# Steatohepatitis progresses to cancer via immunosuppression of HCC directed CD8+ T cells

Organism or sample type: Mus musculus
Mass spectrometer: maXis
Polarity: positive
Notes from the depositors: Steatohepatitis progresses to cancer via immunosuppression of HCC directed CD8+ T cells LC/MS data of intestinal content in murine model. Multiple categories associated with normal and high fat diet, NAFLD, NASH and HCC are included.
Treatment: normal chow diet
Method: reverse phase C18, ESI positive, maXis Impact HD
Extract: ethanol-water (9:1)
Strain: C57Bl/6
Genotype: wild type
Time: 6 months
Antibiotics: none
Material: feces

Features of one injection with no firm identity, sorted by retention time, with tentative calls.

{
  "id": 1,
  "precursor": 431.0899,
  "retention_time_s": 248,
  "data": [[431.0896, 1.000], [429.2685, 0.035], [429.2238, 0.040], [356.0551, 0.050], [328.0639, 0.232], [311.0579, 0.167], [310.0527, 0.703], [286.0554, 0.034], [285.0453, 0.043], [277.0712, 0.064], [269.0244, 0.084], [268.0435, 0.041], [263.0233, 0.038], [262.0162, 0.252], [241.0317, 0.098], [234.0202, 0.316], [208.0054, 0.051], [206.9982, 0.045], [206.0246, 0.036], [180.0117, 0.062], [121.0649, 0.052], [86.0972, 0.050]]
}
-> Low-mass fragments fit 121.0649 C8H9O+, 86.0972 C5H12N+. Formula candidates: C20H19N2O7S+ 0.23.

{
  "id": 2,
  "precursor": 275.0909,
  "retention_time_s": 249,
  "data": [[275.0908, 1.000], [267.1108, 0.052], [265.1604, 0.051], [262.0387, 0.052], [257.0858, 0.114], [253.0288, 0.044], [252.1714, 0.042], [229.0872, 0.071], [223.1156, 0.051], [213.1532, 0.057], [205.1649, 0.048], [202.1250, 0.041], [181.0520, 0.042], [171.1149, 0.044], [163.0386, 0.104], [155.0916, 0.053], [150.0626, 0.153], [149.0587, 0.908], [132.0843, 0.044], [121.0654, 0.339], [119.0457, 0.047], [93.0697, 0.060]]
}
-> The ion is C15H15O5+. This scan alone may not settle the call.
Peak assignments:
  93.0697: C7H9+ loss of C8H6O5
  121.0654: C8H9O+ loss of C7H6O4
  149.0587: C9H9O2+ loss of C6H6O3
  163.0386: C9H7O3+ loss of C6H8O2
  275.0908: precursor

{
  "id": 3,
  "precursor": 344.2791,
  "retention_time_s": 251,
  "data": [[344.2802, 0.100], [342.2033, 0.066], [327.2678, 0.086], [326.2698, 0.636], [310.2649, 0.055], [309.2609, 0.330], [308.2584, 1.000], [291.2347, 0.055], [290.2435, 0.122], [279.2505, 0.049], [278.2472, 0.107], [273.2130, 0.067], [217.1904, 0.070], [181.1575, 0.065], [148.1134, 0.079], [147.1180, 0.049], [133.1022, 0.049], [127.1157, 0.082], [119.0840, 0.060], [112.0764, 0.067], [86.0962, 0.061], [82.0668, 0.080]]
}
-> The ion is C19H38NO4+. This scan alone may not settle the call.
Peak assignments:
  86.0962: C5H12N+
  112.0764: C6H10NO+
  181.1575: C12H21O+ loss of C7H17NO3
  278.2472: C18H32NO+ loss of CH6O3
  308.2584: C19H34NO2+ loss of 2 H2O
  326.2698: C19H36NO3+ loss of H2O
  344.2802: precursor
